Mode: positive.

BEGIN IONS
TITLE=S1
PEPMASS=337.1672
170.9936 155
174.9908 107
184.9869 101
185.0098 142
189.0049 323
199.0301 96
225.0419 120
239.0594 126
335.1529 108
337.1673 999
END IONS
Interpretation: Likely metal adduct ion. A better scan would help confirm this. Eluted at 603 s.

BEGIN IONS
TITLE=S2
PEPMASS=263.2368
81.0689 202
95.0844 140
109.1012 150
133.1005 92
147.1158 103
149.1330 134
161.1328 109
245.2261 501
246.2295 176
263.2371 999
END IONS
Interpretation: Likely formula C18H32O2 ([M+H-H2O]+, ion C18H31O+). Class: Fatty Acyls. Eluted at 603 s.
Peak formulas, by exact mass: 81.0689: C6H9+; 109.1012: C8H13+; 133.1005: C10H13+; 147.1158: C11H15+; 149.1330: C11H17+; 161.1328: C12H17+; 245.2261: C18H29+ loss of H2O; 263.2371: C18H31O+ (precursor)

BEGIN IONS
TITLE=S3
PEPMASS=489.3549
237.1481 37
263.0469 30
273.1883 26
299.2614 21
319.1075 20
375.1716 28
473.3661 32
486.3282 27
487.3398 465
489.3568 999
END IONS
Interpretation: Tentative composition C28H50NaO5+. Eluted at 604 s.

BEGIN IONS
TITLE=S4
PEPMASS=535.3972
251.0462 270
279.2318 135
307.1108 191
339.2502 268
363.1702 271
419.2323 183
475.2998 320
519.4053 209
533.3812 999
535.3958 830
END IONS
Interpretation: Tentative composition C30H56NaO6+. Eluted at 605 s.

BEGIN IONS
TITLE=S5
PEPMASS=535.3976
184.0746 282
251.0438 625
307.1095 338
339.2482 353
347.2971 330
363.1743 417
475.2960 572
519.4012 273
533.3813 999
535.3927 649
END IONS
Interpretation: Not annotated. Eluted at 606 s.

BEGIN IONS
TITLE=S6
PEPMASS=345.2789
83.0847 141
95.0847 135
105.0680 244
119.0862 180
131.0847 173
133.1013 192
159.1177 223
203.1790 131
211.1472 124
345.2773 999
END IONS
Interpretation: Tentative composition C23H37O2+. Eluted at 607 s.

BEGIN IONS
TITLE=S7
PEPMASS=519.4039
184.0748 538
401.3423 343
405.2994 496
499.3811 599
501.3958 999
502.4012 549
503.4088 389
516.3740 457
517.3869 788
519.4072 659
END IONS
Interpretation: Unassigned. Eluted at 607 s.

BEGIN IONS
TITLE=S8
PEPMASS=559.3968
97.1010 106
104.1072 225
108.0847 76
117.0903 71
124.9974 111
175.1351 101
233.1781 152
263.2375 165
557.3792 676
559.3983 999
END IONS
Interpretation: Tentative composition C32H56NaO6+. A better scan would help confirm this. Eluted at 607 s.

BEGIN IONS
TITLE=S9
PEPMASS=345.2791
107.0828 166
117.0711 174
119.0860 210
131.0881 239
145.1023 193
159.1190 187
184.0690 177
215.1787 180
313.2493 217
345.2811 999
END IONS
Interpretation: No confident match or formula. Eluted at 608 s.

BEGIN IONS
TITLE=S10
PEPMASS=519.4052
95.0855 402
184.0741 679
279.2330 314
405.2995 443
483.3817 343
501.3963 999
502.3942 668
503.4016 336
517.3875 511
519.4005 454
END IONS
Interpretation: Fragments with one fitting formula: 95.0855 C7H11+. Eluted at 608 s.

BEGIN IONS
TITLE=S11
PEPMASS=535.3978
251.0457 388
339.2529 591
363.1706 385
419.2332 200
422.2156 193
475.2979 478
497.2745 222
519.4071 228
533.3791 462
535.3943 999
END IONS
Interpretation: Tentative composition C30H56NaO6+. A better scan would help confirm this. Eluted at 608 s.

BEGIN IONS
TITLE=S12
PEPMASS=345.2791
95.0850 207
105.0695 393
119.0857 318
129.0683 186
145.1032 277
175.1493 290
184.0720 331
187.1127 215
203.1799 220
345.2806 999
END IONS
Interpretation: Fragments with one fitting formula: 119.0857 C9H11+, 105.0695 C8H9+, 95.0850 C7H11+. Eluted at 609 s.

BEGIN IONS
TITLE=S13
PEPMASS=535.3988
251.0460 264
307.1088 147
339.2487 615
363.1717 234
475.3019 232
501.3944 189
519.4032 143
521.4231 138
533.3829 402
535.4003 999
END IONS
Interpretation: No confident match or formula. Eluted at 609 s.

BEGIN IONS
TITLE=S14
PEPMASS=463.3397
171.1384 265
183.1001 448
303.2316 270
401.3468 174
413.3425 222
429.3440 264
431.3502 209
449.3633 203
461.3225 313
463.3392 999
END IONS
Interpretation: Tentative composition C28H47O5+. A better scan would help confirm this. Eluted at 610 s.

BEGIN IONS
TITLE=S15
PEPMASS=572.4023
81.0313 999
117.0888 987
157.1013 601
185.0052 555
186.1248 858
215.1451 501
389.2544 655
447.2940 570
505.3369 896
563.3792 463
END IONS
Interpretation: Fragments with one fitting formula: 157.1013 C12H13+. Eluted at 610 s.

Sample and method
Organism: Homo sapiens
Instrument: maXis 4G
Preparation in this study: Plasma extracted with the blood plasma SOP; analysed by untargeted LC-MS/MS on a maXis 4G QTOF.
Run details: material: blood plasma; clinical group: healthy
Project: Nobel twin study blood plasma
